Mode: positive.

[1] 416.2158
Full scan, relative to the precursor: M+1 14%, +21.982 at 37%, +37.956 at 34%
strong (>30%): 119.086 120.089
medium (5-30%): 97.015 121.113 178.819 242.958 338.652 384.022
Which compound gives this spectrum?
Best ion formula, uncertain: C24H31O6+. The selected precursor is its M+1 isotope peak. Retention 1260 s. Collision energy 25.

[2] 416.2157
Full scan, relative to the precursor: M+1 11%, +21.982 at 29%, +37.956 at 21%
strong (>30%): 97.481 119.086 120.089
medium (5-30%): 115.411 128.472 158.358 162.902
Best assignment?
Best ion formula, uncertain: C24H31O6+. The selected precursor is its M+1 isotope peak. Retention 1269 s. Collision energy 25.

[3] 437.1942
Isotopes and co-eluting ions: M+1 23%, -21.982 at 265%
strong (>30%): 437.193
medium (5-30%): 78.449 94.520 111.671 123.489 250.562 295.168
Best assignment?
Best ion formula, uncertain: C24H30NaO6+. Another ion of the same compound would help confirm this. Retention 1273 s. Collision energy 25.

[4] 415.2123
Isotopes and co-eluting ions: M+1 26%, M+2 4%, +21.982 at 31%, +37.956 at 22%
strong (>30%): 119.086 [C9H11+]
What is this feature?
Best ion formula, uncertain: C24H31O6+. A better scan would help confirm this. Retention 1271 s. Collision energy 25.
Chance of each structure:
- 29% Schizandrin, COc1cc2c(c(OC)c1OC)-c1c(cc(OC)c(OC)c1OC)CC(C)(O)C(C)C2 as [M+H-H2O]+
- 6% Dimethyldibenzylidene sorbitol, Cc1ccc(C2OC3COC(c4ccc(C)c(C)c4)OC3C(C(O)CO)O2)cc1C as [M+H]+
- 3% CCc1ccc(C2OC3COC(c4ccc(CC)cc4)OC3C(C(O)CO)O2)cc1 as [M+H]+
- 62% something else

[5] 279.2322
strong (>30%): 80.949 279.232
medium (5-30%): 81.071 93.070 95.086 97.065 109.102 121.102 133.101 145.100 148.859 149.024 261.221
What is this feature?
The ion is C18H31O2+. The spectrum may be mixed. Retention 1275 s. Collision energy 25.

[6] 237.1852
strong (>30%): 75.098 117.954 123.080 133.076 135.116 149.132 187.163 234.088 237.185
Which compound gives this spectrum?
The ion is C15H25O2+. A better scan would help confirm this. The spectrum may be mixed. Retention 1257 s. Collision energy 25.

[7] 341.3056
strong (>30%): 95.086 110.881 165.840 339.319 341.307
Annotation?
Best ion formula, uncertain: C21H41O3+. A better scan would help confirm this. The spectrum may be mixed. Retention 1266 s. Collision energy 25.

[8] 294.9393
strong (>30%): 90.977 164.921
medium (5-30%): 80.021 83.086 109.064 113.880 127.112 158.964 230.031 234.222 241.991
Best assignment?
Likely inorganic or metal-containing ion. A better scan would help confirm this. The spectrum may be mixed. Retention 1244 s. Collision energy 25.

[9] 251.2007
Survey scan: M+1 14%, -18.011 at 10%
strong (>30%): 215.180 [C16H23+ loss of 2 H2O] 241.988 251.201 [C16H27O2+ (precursor)]
medium (5-30%): 81.071 [C6H9+] 93.070 [C7H9+] 95.086 [C7H11+] 97.065 [C6H9O+] 107.086 [C8H11+] 119.086 [C9H11+] 121.102 [C9H13+] 133.101 [C10H13+] 149.133 [C11H17+] 223.977 233.191 [C16H25O+ loss of H2O]
Best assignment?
The ion is C16H27O2+. Retention 1272 s. Collision energy 25.

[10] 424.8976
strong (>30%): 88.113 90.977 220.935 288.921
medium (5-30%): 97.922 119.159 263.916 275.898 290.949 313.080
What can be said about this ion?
Likely inorganic or metal-containing ion. The spectrum may be mixed. Retention 1262 s. Collision energy 25.

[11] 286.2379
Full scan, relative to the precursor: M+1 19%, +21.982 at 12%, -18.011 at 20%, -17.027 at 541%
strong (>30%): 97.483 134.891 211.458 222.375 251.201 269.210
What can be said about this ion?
Best ion formula, uncertain: C16H32NO3+. Much of the strong signal is not assigned to this ion. Retention 1275 s. Collision energy 25.

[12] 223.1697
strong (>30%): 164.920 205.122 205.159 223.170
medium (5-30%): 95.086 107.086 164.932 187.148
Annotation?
Best ion formula, uncertain: C14H23O2+. The spectrum may be mixed. Retention 1256 s. Collision energy 25.

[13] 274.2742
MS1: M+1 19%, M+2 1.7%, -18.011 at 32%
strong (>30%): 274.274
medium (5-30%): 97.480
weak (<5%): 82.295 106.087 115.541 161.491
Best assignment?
Best ion formula, uncertain: C16H36NO2+. A better scan would help confirm this. Retention 1271 s. Collision energy 25.

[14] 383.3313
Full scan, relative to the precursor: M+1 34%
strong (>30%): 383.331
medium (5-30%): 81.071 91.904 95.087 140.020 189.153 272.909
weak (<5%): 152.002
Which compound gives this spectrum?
Best ion formula, uncertain: C27H43O+. Retention 1246 s. Collision energy 25.

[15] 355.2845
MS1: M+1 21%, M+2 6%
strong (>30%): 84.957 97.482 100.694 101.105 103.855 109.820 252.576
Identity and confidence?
Best ion formula, uncertain: C21H39O4+. Much of the strong signal is not assigned to this ion. Retention 1272 s. Collision energy 25.

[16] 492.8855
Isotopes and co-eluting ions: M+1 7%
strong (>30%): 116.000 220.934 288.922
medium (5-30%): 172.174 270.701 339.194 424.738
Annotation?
Likely inorganic or metal-containing ion. Retention 1249 s. Collision energy 25.

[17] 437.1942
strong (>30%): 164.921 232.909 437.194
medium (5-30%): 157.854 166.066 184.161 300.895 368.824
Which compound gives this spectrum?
Best ion formula, uncertain: C24H30NaO6+. Another ion of the same compound would help confirm this. Much of the strong signal is not assigned to this ion. The spectrum may be mixed. Retention 1242 s. Collision energy 25.

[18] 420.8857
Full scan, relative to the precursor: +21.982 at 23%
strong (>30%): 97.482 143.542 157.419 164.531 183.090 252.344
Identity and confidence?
Likely inorganic or metal-containing ion. A better scan would help confirm this. Retention 1252 s. Collision energy 25.

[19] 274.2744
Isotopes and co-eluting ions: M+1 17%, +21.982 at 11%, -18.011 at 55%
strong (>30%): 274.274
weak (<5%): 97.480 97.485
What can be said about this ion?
Best ion formula, uncertain: C16H36NO2+. A better scan would help confirm this. Retention 1249 s. Collision energy 25.

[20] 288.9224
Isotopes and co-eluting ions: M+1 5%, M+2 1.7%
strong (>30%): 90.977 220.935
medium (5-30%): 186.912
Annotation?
Likely inorganic or metal-containing ion. Retention 1257 s. Collision energy 25.

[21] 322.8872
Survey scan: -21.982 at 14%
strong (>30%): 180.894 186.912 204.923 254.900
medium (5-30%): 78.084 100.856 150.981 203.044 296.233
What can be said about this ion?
Likely inorganic or metal-containing ion. Retention 1251 s. Collision energy 25.

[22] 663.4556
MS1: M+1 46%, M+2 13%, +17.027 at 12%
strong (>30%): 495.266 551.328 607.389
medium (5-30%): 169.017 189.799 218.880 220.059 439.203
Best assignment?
Best ion formula, uncertain: C42H64O4P+. A better scan would help confirm this. Retention 1270 s. Collision energy 25.

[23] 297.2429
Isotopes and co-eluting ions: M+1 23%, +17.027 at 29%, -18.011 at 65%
strong (>30%): 81.071 [C6H9+] 95.086 [C7H11+] 279.232
medium (5-30%): 85.102 [C6H13+] 93.070 [C7H9+] 97.065 [C6H9O+] 109.102 [C8H13+] 121.102 [C9H13+] 161.134 [C12H17+] 166.916 243.212 [C18H27+ loss of 3 H2O] 251.236 261.222 [C18H29O+ loss of 2 H2O] 297.242 [C18H33O3+ (precursor)]
Best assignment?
The ion is C18H33O3+. Retention 1252 s. Collision energy 25.

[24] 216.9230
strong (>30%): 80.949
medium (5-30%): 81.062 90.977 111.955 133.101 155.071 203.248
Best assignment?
Likely salt cluster ion: C2H2O4ClNa4+. A better scan would help confirm this. The spectrum may be mixed. Retention 1249 s. Collision energy 25.

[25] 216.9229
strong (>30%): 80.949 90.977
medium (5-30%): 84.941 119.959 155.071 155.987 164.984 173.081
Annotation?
Likely salt cluster ion: C2H2O4ClNa4+. The spectrum may be mixed. Retention 1273 s. Collision energy 25.

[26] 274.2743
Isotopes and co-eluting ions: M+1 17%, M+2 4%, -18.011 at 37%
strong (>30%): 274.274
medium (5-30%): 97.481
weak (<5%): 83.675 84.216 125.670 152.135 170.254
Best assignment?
Best ion formula, uncertain: C16H36NO2+. A better scan would help confirm this. Retention 1264 s. Collision energy 25.

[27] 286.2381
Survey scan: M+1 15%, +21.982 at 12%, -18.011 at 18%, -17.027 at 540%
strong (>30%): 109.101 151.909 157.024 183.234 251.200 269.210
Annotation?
Best ion formula, uncertain: C16H32NO3+. Retention 1260 s. Collision energy 25.

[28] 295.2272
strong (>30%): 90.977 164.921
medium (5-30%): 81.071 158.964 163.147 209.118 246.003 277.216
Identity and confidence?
Best ion formula, uncertain: C18H31O3+. A better scan would help confirm this. Much of the strong signal is not assigned to this ion. The spectrum may be mixed. Retention 1246 s. Collision energy 25.

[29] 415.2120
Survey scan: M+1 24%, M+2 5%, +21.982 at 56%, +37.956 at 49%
strong (>30%): 119.086 [C9H11+]
medium (5-30%): 97.483
weak (<5%): 164.920
Best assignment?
Best ion formula, uncertain: C24H31O6+. Retention 1242 s. Collision energy 25.
Chance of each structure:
- 30% Schizandrin, COc1cc2c(c(OC)c1OC)-c1c(cc(OC)c(OC)c1OC)CC(C)(O)C(C)C2 as [M+H-H2O]+
- 7% Dimethyldibenzylidene sorbitol, Cc1ccc(C2OC3COC(c4ccc(C)c(C)c4)OC3C(C(O)CO)O2)cc1C as [M+H]+
- 7% CCc1ccc(C2OC3COC(c4ccc(CC)cc4)OC3C(C(O)CO)O2)cc1 as [M+H]+
- 56% something else

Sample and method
Sample origin: Homo sapiens
Acquired on: Thermo Q Exactive Orbitrap
Material: renal cancer cells
Extract: methanol-chloroform lipid extraction
Method: positive ion mode
Genotype: STBD1 knockdown (shSTBD1)
Strain: RCC4
Medium: DMEM with 10% fetal bovine serum
Study: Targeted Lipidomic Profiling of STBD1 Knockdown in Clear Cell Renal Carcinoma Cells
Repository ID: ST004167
